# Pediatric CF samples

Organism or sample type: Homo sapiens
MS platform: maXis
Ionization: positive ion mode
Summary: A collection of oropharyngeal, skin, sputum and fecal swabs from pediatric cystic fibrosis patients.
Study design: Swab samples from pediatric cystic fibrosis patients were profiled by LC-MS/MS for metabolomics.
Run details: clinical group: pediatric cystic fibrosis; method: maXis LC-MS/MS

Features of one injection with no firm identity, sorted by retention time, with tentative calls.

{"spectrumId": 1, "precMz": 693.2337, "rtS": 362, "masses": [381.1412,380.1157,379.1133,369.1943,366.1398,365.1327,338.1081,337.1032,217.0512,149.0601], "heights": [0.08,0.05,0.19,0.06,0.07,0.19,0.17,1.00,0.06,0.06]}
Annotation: Tentative composition C31H42NaO16+. This scan alone may not settle the call.
Peak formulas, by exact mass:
m/z 149.0601 C9H9O2+
m/z 337.1032 C18H18NaO5+
m/z 365.1327 C29H17+
m/z 379.1133 C20H20NaO6+

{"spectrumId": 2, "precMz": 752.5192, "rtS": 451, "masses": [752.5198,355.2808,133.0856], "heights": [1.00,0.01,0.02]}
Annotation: Tentative composition C42H75NO8P+. This scan alone may not settle the call.

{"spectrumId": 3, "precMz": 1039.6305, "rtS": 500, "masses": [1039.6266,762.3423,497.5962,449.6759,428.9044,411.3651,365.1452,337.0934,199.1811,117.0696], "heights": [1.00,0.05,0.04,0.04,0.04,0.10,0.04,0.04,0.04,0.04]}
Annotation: By mass alone: 117.0696 C9H9+. No confident formula. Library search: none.

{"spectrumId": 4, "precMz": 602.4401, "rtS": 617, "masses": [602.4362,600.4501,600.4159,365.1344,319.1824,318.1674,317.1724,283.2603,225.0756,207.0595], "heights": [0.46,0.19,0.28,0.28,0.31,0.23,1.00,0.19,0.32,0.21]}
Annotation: No confident formula. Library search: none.

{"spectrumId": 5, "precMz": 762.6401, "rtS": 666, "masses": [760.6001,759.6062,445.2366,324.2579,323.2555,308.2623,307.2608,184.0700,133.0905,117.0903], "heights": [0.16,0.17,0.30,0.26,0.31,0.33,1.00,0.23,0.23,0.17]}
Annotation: No confident formula. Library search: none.

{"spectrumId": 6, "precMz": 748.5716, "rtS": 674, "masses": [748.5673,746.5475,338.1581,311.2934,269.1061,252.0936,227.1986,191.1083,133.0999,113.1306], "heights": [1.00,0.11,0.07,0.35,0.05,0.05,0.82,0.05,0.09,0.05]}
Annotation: Tentative composition C42H79NNaO8+. This ion alone may not settle the call.

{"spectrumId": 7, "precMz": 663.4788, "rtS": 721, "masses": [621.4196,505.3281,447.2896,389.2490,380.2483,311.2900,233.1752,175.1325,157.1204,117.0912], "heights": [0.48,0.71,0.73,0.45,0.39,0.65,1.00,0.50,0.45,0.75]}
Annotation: By mass alone: 117.0912 C6H13O2+. No confident formula. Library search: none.

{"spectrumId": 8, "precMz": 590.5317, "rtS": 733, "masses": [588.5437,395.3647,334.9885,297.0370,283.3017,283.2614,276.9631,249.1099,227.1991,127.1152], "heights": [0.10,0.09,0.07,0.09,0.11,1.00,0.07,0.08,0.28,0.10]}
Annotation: Tentative formulas, best first: C34H72NO6+ (32% of fragment height). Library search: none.

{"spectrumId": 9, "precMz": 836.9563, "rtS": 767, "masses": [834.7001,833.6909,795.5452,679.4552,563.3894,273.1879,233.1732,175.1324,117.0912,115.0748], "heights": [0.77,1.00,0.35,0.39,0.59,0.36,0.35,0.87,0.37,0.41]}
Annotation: By mass alone: 117.0912 C6H13O2+. No confident formula. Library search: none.

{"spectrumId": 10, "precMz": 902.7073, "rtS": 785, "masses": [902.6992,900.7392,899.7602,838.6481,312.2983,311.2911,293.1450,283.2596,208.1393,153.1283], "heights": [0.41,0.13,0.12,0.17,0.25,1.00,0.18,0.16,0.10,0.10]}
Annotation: No confident formula. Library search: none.

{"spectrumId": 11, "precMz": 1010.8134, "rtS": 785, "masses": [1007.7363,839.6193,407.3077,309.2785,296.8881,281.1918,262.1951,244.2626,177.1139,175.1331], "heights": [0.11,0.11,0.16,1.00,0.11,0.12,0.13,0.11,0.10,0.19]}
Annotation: Tentative composition C66H108NO6+.
Peak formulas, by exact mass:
m/z 175.1331 C9H19O3+
m/z 244.2626 C15H34NO+
m/z 309.2785 C20H37O2+
m/z 839.6193 C55H83O6+
